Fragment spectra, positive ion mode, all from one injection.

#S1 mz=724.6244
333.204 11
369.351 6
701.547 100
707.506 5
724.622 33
Likely formula C47H78O4 ([M+NH4]+, ion C47H82NO4+). Much of the strong signal is not assigned to this ion. Elutes at 534 s.

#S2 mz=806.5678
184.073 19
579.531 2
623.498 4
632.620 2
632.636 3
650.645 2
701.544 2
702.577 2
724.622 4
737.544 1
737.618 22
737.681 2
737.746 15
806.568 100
Best ion formula, uncertain: C46H81NO8P+. Elutes at 535 s.

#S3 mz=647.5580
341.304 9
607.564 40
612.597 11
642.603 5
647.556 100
Best ion formula, uncertain: C39H76NaO5+. Elutes at 537 s.
Peaks:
341.304 C21H41O3+
647.556 C39H76NaO5+ precursor

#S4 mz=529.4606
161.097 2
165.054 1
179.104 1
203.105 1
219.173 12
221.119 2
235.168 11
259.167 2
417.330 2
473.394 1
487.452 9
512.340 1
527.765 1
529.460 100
Best ion formula, uncertain: C35H61O3+. (p = 0.66). Elutes at 541 s.
Chance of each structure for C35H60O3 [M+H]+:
CCCCCCCCCCCCCCCCCCOC(=O)C=Cc1cc(C(C)(C)C)c(O)c(C(C)(C)C)c1: 12%
something else: 88%
Peaks:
161.097 C11H13O+
165.054 C9H9O3+
219.173 C15H23O+
221.119 C13H17O3+
235.168 C15H23O2+
487.452 C33H59O2+ (C2H2O lost)
529.460 C35H61O3+ precursor

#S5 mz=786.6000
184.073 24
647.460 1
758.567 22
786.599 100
Best ion formula, uncertain: C44H85NO8P+. (p = 0.86). Elutes at 546 s.
Peaks:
184.073 C5H15NO4P+
758.567 C42H81NO8P+ (C2H4 lost)
786.599 C44H85NO8P+ precursor

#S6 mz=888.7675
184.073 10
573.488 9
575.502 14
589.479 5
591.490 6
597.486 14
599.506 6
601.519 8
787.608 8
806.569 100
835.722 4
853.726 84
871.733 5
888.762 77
The ion is C55H102NO7+. A better scan would help confirm this. Elutes at 548 s.

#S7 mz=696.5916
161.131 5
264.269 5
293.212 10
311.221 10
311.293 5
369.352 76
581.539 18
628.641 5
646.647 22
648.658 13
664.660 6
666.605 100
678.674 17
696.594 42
Best ion formula, uncertain: C45H78NO4+. Elutes at 549 s.

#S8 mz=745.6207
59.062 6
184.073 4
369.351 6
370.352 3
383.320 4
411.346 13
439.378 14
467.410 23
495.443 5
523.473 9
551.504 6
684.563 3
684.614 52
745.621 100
Best ion formula, uncertain: C42H86N2O6P+. Elutes at 552 s.

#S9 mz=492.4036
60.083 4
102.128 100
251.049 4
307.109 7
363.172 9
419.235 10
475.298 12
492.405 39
Best ion formula, uncertain: C30H54NO4+. A better scan would help confirm this. (p = 0.89). Elutes at 554 s.

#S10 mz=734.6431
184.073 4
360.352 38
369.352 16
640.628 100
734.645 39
Best ion formula, uncertain: C49H84NO3+. A better scan would help confirm this. Much of the strong signal is not assigned to this ion. Elutes at 555 s.

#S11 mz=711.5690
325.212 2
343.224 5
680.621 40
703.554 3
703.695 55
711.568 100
Best ion formula, uncertain: C47H76NaO3+. A better scan would help confirm this. Elutes at 557 s.

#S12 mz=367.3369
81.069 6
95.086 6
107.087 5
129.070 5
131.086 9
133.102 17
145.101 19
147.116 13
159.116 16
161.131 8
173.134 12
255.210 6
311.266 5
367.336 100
Best ion formula, uncertain: C27H43+. Likely class: Steroids and steroid derivatives. (p = 0.89). Elutes at 558 s.
Peaks:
81.069 C6H9+
95.086 C7H11+
107.087 C8H11+
129.070 C10H9+
131.086 C10H11+
133.102 C10H13+
145.101 C11H13+
147.116 C11H15+
159.116 C12H15+
173.134 C13H17+
255.210 C19H27+
367.336 C27H43+ precursor

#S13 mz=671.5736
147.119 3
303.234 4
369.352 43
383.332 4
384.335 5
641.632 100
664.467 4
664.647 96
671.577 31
The ion is C47H75O2+. A better scan would help confirm this. Much of the strong signal is not assigned to this ion. Elutes at 559 s.

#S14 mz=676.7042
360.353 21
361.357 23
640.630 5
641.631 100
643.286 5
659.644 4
Reads as inorganic or metal-containing ion. (p = 0.80). Elutes at 559 s.

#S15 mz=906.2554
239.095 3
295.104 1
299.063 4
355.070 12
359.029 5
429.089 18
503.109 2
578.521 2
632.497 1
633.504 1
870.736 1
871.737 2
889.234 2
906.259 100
Reads as siloxane background ion. (p = 0.95). Elutes at 563 s.

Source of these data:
Species: Mus musculus
Study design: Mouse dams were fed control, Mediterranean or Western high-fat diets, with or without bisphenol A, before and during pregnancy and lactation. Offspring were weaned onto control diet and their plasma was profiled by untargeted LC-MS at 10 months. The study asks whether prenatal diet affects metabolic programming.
Sample metadata: material: plasma; time: 10 months; treatment: maternal control diet, no BPA
Study: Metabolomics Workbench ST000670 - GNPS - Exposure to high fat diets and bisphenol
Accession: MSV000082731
